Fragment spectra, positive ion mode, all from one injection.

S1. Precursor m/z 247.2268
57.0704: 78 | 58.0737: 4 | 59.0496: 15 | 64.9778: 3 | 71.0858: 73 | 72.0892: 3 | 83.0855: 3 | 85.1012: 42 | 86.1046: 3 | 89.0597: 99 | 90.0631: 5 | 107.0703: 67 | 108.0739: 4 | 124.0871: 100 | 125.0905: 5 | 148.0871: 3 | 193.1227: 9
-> The ion is C14H31O3+. Class: Organooxygen compounds. Estimated probability 0.99. Retention 5.4 min.
Peak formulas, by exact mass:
  57.0704 C4H9+ loss of C10H22O3
  59.0496 C3H7O+ loss of C11H24O2
  71.0858 C5H11+ loss of C9H20O3
  85.1012 C6H13+ loss of C8H18O3
  107.0703 C4H11O3+ loss of C10H20

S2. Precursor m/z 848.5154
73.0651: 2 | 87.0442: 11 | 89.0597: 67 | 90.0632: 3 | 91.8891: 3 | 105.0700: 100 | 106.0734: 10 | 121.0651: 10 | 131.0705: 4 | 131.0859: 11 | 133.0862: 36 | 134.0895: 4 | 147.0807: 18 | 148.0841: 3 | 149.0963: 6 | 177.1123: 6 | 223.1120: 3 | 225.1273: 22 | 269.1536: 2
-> Likely formula C46H70O13 ([M+NH4]+, ion C46H74NO13+). Estimated probability 0.72. Retention 5.6 min.
Peak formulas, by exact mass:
  87.0442 C4H7O2+
  105.0700 C8H9+
  121.0651 C8H9O+
  131.0705 C6H11O3+
  131.0859 C10H11+
  147.0807 C10H11O+
  149.0963 C10H13O+
  225.1273 C16H17O+
Structure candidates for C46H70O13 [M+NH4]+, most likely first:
  CC(OCCOCCOCCOCCOCCOCCOCCOCCOCCOCCOCCOCCOc1ccc(C(C)c2ccccc2)cc1)c1ccccc1 (in silico): 0.11
  not listed: 0.89

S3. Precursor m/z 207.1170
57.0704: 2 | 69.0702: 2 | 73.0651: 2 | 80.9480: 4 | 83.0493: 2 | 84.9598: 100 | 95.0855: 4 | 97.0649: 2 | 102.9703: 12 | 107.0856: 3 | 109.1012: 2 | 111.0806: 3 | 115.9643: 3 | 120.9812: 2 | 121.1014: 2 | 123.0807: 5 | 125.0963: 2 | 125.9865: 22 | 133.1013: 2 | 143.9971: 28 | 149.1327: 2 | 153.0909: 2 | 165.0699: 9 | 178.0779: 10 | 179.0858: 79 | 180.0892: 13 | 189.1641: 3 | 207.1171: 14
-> Probably not a sample metabolite as such: calcium adduct ion, CaC10H19N2+. Estimated probability 0.59. Retention 5.4 min.

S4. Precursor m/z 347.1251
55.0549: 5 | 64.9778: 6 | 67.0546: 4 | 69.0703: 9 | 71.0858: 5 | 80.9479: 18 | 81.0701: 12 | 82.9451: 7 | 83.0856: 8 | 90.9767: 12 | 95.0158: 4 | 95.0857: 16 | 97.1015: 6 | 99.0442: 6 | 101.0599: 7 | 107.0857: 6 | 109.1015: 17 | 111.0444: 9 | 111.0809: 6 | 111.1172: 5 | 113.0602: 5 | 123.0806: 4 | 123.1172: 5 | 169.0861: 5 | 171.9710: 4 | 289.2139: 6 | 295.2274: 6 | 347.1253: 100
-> Likely formula C20H20O4 ([M+Na]+, ion C20H20NaO4+). Another ion of the same compound would help confirm this. Estimated probability 0.82. Retention 5.4 min.
Peak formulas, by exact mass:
  55.0549 C4H7+
  67.0546 C5H7+
  69.0703 C5H9+
  71.0858 C5H11+
  81.0701 C6H9+
  83.0856 C6H11+
  95.0857 C7H11+
  97.1015 C7H13+
  99.0442 C5H7O2+
  101.0599 C5H9O2+
  107.0857 C8H11+
  109.1015 C8H13+
  111.0444 C6H7O2+
  111.0809 C7H11O+
  111.1172 C8H15+
  113.0602 C6H9O2+
  123.0806 C8H11O+
  123.1172 C9H15+
  169.0861 C9H13O3+ loss of C11H7NaO
  347.1253 precursor

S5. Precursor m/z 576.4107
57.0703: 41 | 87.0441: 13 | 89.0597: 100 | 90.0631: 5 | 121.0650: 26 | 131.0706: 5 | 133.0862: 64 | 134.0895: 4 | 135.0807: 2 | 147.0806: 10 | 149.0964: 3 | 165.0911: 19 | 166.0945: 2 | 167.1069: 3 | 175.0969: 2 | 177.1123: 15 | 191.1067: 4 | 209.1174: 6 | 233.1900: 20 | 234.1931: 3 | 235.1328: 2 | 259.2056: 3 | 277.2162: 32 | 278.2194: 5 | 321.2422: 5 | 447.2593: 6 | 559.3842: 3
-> [M+NH4]+ of C30H54O9; best candidate, uncertain: Anapoe-X-114, CC(C)(C)CC(C)(C)c1ccc(OCCOCCOCCOCCOCCOCCOCCOCCO)cc1. Estimated probability 0.54. Retention 5.5 min.
Peak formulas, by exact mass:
  57.0703 C4H9+
  87.0441 C4H7O2+
  89.0597 C4H9O2+
  121.0650 C8H9O+
  131.0706 C6H11O3+
  133.0862 C6H13O3+
  147.0806 C10H11O+
  165.0911 C10H13O2+
  177.1123 C8H17O4+
  209.1174 C12H17O3+
  233.1900 C16H25O+
  277.2162 C18H29O2+
  447.2593 C22H39O9+ loss of C8H19N
Structure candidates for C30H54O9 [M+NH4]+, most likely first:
  Anapoe-X-114, CC(C)(C)CC(C)(C)c1ccc(OCCOCCOCCOCCOCCOCCOCCOCCO)cc1: 0.54
  CCCCCCCCc1ccc(OCCOCCOCCOCCOCCOCCOCCOCCO)cc1: 0.11
  not listed: 0.35

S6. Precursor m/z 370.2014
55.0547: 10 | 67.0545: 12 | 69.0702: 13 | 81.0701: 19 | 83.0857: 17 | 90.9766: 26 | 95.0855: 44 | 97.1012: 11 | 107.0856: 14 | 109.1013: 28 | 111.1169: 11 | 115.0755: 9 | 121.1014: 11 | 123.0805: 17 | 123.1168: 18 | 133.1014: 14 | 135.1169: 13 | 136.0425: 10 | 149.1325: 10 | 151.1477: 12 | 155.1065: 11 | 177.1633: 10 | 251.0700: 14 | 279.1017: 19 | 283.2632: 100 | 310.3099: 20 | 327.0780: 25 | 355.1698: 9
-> Tentative composition C22H28NO4+. Another ion of the same compound would help confirm this. Estimated probability 0.77. Retention 5.4 min.
Peak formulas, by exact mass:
  55.0547 C4H7+
  67.0545 C5H7+
  69.0702 C5H9+
  81.0701 C6H9+
  83.0857 C6H11+
  95.0855 C7H11+
  97.1012 C7H13+
  107.0856 C8H11+
  109.1013 C8H13+
  111.1169 C8H15+
  115.0755 C6H11O2+
  121.1014 C9H13+
  123.0805 C8H11O+
  123.1168 C9H15+
  133.1014 C10H13+
  135.1169 C10H15+
  149.1325 C11H17+
  151.1477 C11H19+
  155.1065 C9H15O2+
  177.1633 C13H21+ loss of C9H7NO4

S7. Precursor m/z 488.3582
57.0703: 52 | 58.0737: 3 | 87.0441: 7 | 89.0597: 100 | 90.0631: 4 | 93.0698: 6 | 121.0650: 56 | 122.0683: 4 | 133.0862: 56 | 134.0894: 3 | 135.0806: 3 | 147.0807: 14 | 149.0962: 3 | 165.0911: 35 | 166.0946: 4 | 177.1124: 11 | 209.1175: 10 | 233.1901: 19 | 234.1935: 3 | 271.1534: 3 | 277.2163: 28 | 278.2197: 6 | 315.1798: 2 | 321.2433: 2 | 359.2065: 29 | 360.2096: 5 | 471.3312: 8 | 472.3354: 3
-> Likely CC(C)(C)CC(C)(C)c1ccc(OCCOCCOCCOCCOCCOCCO)cc1 (C26H46O7, [M+NH4]+). Class: Benzene and substituted derivatives. Estimated probability 0.78. Retention 5.5 min.
Peak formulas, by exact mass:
  57.0703 C4H9+ (piece *C(C)(C)C)
  87.0441 C4H7O2+
  93.0698 C7H9+
  121.0650 C8H9O+
  147.0807 C10H11O+
  165.0911 C10H13O2+
  209.1175 C12H17O3+
  233.1901 C16H25O+ (piece *CCOc1ccc(C(C)(C)CC(C)(C)C)cc1)
  359.2065 C18H31O7+ (piece *c1ccc(OCCOCCOCCOCCOCCOCCO)cc1)
  471.3312 C26H47O7+ loss of NH3
Structure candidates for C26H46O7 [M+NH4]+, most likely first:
  CC(C)(C)CC(C)(C)c1ccc(OCCOCCOCCOCCOCCOCCO)cc1: 0.78
  not listed: 0.22

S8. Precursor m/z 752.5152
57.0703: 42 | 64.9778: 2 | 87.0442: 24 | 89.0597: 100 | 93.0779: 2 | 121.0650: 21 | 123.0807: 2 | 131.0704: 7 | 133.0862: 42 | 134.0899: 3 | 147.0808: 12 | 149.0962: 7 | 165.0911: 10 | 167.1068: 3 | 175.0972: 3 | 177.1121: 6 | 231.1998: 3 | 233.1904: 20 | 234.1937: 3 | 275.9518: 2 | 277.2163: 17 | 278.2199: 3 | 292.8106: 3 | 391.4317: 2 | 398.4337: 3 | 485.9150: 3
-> Likely CC(C)(C)CC(C)(C)c1ccc(OCCOCCOCCOCCOCCOCCOCCOCCOCCOCCOCCOCCO)cc1 (C38H70O13, [M+NH4]+). Class: Benzene and substituted derivatives. Estimated probability 0.75. Retention 5.4 min.
Peak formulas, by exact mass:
  57.0703 C4H9+ (piece *C(C)(C)C)
  87.0442 C4H7O2+
  89.0597 C4H9O2+ (piece *CCOCCO)
  121.0650 C8H9O+
  131.0704 C6H11O3+
  133.0862 C6H13O3+ (piece *CCOCCOCCO)
  147.0808 C10H11O+
  149.0962 C10H13O+
  165.0911 C10H13O2+
  177.1121 C8H17O4+ (piece *CCOCCOCCOCCO)
  233.1904 C16H25O+ (piece *CCOc1ccc(C(C)(C)CC(C)(C)C)cc1)
  277.2163 C18H29O2+ (piece *CCOCCOc1ccc(C(C)(C)CC(C)(C)C)cc1)
Structure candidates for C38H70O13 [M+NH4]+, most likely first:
  CC(C)(C)CC(C)(C)c1ccc(OCCOCCOCCOCCOCCOCCOCCOCCOCCOCCOCCOCCO)cc1: 0.75
  CCCCCCCCc1ccc(OCCOCCOCCOCCOCCOCCOCCOCCOCCOCCOCCOCCO)cc1: 0.04
  not listed: 0.21

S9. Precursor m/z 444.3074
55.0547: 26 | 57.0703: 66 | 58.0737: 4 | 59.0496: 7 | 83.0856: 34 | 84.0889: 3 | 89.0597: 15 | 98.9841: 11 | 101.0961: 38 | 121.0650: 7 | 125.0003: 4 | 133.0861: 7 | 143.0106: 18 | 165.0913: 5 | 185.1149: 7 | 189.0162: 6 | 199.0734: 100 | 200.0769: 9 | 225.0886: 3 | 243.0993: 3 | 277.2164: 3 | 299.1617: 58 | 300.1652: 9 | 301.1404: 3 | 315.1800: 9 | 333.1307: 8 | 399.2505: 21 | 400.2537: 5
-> Likely formula C20H43O7P ([M+NH4]+, ion C20H47NO7P+). Estimated probability 0.85. Retention 5.6 min.
Peak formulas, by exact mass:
  55.0547 C4H7+
  57.0703 C4H9+
  59.0496 C3H7O+
  83.0856 C6H11+
  89.0597 C4H9O2+
  98.9841 H4O4P+
  101.0961 C6H13O+
  121.0650 C8H9O+
  133.0861 C6H13O3+
  143.0106 C2H8O5P+
  165.0913 C10H13O2+
  189.0162 C3H10O7P+
  199.0734 C6H16O5P+
  299.1617 C12H28O6P+ loss of C8H19NO
  399.2505 C18H40O7P+ loss of C2H7N

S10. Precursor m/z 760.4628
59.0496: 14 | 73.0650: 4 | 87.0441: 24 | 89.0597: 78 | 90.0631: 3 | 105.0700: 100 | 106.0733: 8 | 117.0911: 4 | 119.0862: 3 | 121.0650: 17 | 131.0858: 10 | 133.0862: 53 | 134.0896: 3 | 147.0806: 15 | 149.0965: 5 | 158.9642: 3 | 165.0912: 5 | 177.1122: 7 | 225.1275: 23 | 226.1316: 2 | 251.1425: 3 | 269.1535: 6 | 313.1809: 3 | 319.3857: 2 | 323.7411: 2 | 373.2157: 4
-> Low-mass fragments fit 133.0862 C6H13O3+, 131.0858 C10H11+, 121.0650 C8H9O+, 105.0700 C8H9+, 89.0597 C4H9O2+, 87.0441 C4H7O2+, 59.0496 C3H7O+. Commonly read as 133.0862 (polyethylene glycol unit), 89.0597 (polyethylene glycol unit), though other structures fit. Retention 5.6 min.

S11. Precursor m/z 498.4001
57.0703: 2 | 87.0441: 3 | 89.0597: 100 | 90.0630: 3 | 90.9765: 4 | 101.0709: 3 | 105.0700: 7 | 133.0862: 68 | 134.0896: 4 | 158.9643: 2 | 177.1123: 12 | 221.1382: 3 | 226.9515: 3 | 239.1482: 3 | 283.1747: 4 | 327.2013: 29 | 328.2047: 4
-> [M+NH4]+ of C25H52O8; a weak lead is CCCCCCCCCCCOCCOCCOCCOCCOCCOCCOCCO or something close to it. Class: Organooxygen compounds. Estimated probability 0.53. Retention 5.6 min.
Peak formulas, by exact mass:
  89.0597 C4H9O2+
  105.0700 C8H9+
  133.0862 C6H13O3+
  177.1123 C8H17O4+
  327.2013 C14H31O8+ loss of C11H25N
Structure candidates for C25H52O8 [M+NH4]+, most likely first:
  CCCCCCCCCCCOCCOCCOCCOCCOCCOCCOCCO: 0.53
  not listed: 0.47

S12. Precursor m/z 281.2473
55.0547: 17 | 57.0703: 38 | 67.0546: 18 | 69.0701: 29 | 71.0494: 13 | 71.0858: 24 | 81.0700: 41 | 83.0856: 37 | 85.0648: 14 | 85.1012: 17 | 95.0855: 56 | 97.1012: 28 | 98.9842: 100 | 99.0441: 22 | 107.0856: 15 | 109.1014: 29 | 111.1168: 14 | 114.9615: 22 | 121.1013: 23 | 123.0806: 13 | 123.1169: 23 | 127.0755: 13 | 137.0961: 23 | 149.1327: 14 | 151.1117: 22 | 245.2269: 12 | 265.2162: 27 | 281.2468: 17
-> The ion is C18H33O2+. Estimated probability 1.00. Retention 5.6 min.
Peak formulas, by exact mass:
  55.0547 C4H7+
  57.0703 C4H9+
  67.0546 C5H7+
  69.0701 C5H9+
  71.0494 C4H7O+
  71.0858 C5H11+
  81.0700 C6H9+
  83.0856 C6H11+ loss of C12H22O2
  85.0648 C5H9O+ loss of C13H24O
  85.1012 C6H13+ loss of C12H20O2
  95.0855 C7H11+ loss of C11H22O2
  97.1012 C7H13+ loss of C11H20O2
  99.0441 C5H7O2+ loss of C13H26
  107.0856 C8H11+ loss of C10H22O2
  109.1014 C8H13+ loss of C10H20O2
  111.1168 C8H15+ loss of C10H18O2
  121.1013 C9H13+ loss of C9H20O2
  123.0806 C8H11O+ loss of C10H22O
  123.1169 C9H15+ loss of C9H18O2
  127.0755 C7H11O2+ loss of C11H22
  137.0961 C9H13O+ loss of C9H20O
  149.1327 C11H17+ loss of C7H16O2
  151.1117 C10H15O+ loss of C8H18O
  245.2269 C18H29+ loss of 2 H2O
  265.2162 C17H29O2+ loss of CH4
  281.2468 precursor
Structure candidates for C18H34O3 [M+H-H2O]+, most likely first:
  10-Oxooctadecanoic acid, CCCCCCCCC(=O)CCCCCCCCC(=O)O: 0.30
  FA 18:1+1O, CCCCCCCCC1OC1CCCCCCCC(=O)O: 0.03
  not listed: 0.67

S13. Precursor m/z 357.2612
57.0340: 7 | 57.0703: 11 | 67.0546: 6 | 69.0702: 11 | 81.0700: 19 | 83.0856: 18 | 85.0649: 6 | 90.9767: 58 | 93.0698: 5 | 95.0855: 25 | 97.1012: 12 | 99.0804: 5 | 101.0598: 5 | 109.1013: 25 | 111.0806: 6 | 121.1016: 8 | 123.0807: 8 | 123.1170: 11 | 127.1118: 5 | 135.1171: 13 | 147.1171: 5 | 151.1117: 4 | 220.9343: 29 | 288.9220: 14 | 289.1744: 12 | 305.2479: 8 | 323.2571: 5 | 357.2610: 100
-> The ion is C18H38NaO5+. Class: Organooxygen compounds. Another ion of the same compound would help confirm this. Estimated probability 0.98. Retention 5.4 min.
Peak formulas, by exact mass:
  57.0340 C3H5O+
  57.0703 C4H9+
  67.0546 C5H7+
  69.0702 C5H9+
  81.0700 C6H9+
  83.0856 C6H11+
  85.0649 C5H9O+
  93.0698 C7H9+
  95.0855 C7H11+
  97.1012 C7H13+
  99.0804 C6H11O+
  101.0598 C5H9O2+
  109.1013 C8H13+
  111.0806 C7H11O+
  121.1016 C9H13+
  123.0807 C8H11O+
  123.1170 C9H15+
  127.1118 C8H15O+
  135.1171 C10H15+
  147.1171 C11H15+
  151.1117 C10H15O+
  357.2610 precursor

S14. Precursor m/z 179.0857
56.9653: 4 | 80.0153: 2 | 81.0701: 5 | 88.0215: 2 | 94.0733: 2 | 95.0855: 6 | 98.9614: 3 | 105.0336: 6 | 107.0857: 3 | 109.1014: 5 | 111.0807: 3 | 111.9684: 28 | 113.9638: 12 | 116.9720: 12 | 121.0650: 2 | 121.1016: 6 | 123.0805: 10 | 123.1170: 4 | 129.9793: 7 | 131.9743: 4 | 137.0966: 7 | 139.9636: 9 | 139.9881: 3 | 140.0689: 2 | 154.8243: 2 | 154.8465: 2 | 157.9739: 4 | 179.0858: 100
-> Tentative composition C14H11+. Possibly formed in the source. Retention 5.5 min.

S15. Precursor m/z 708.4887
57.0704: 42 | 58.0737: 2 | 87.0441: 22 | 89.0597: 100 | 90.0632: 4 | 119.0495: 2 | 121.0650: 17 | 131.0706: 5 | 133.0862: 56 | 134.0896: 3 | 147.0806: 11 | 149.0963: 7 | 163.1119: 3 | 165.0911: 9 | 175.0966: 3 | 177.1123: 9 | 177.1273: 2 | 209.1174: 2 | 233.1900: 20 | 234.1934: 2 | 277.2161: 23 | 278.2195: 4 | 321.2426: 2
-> Likely Octoxynol-11, CC(C)(C)CC(C)(C)c1ccc(OCCOCCOCCOCCOCCOCCOCCOCCOCCOCCOCCO)cc1 (C36H66O12, [M+NH4]+). Class: Benzene and substituted derivatives. Estimated probability 0.76. Retention 5.4 min.
Peak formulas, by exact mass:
  57.0704 C4H9+ (piece *C(C)(C)C)
  87.0441 C4H7O2+
  89.0597 C4H9O2+ (piece *CCOCCO)
  121.0650 C8H9O+
  131.0706 C6H11O3+
  133.0862 C6H13O3+ (piece *CCOCCOCCO)
  147.0806 C10H11O+
  149.0963 C10H13O+
  165.0911 C10H13O2+
  177.1123 C8H17O4+ (piece *CCOCCOCCOCCO)
  233.1900 C16H25O+ (piece *CCOc1ccc(C(C)(C)CC(C)(C)C)cc1)
  277.2161 C18H29O2+ (piece *CCOCCOc1ccc(C(C)(C)CC(C)(C)C)cc1)
Structure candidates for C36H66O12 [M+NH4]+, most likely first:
  Octoxynol-11, CC(C)(C)CC(C)(C)c1ccc(OCCOCCOCCOCCOCCOCCOCCOCCOCCOCCOCCO)cc1: 0.76
  CCCCCCCCc1ccc(OCCOCCOCCOCCOCCOCCOCCOCCOCCOCCOCCO)cc1: 0.03
  not listed: 0.21

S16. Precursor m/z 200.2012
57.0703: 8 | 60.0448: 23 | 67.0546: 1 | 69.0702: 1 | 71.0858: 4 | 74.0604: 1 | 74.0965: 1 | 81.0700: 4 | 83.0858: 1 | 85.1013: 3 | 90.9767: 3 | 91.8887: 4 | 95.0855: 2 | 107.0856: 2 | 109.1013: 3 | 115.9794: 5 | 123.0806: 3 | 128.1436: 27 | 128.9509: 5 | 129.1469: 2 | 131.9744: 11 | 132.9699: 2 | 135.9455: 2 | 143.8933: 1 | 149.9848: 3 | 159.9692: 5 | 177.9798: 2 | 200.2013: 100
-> Low-mass fragments fit 128.1436 C8H18N+, 85.1013 C6H13+, 74.0965 C4H12N+, 74.0604 C3H8NO+, 71.0858 C5H11+, 60.0448 C2H6NO+, 57.0703 C4H9+. Retention 5.4 min.

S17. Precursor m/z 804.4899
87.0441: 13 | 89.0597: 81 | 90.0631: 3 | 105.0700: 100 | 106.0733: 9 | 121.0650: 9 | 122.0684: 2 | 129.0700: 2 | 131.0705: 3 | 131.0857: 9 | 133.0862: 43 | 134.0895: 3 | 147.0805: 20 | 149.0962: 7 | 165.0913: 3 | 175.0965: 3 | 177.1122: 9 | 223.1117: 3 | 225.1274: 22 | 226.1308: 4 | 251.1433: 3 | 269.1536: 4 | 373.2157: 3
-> Likely formula C44H66O12 ([M+NH4]+, ion C44H70NO12+). Estimated probability 0.72. Retention 5.6 min.
Peak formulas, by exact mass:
  87.0441 C4H7O2+
  105.0700 C8H9+
  121.0650 C8H9O+
  131.0857 C10H11+
  147.0805 C10H11O+
  149.0962 C10H13O+
  225.1274 C16H17O+

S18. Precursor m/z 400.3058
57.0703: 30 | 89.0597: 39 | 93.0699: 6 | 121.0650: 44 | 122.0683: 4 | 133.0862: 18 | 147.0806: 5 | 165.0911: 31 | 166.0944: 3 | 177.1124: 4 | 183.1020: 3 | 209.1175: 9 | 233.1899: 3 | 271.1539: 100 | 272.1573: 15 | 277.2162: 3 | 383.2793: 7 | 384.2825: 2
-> Likely Triton X-45(n=4), CC(C)(C)CC(C)(C)c1ccc(OCCOCCOCCOCCO)cc1 (C22H38O5, [M+NH4]+). Class: Benzene and substituted derivatives. Estimated probability 0.79. Retention 5.5 min.
Peak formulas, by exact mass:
  57.0703 C4H9+ (piece *C(C)(C)C)
  93.0699 C7H9+
  121.0650 C8H9O+
  147.0806 C10H11O+
  165.0911 C10H13O2+
  209.1175 C12H17O3+ loss of C10H25NO2
  271.1539 C14H23O5+ (piece *c1ccc(OCCOCCOCCOCCO)cc1)
  383.2793 C22H39O5+ loss of NH3
Structure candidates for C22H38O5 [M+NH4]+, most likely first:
  Triton X-45(n=4), CC(C)(C)CC(C)(C)c1ccc(OCCOCCOCCOCCO)cc1: 0.79
  not listed: 0.21

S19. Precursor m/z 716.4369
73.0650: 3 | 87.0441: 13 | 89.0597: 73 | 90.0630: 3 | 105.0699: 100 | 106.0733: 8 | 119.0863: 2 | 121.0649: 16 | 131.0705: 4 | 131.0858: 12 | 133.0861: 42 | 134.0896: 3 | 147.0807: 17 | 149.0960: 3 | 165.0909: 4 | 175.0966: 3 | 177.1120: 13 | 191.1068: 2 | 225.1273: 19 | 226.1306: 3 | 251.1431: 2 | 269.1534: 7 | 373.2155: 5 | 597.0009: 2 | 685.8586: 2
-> Tentative composition C40H62NO10+. Estimated probability 0.57. Retention 5.6 min.
Peak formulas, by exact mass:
  87.0441 C4H7O2+
  105.0699 C8H9+
  121.0649 C8H9O+
  131.0705 C6H11O3+
  131.0858 C10H11+
  147.0807 C10H11O+
  165.0909 C10H13O2+
  225.1273 C16H17O+
  269.1534 C18H21O2+
  373.2155 C26H29O2+

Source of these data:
Instrument: Q Exactive
This injection: run type: blank
Project: Schizophrenia and aging study
Repository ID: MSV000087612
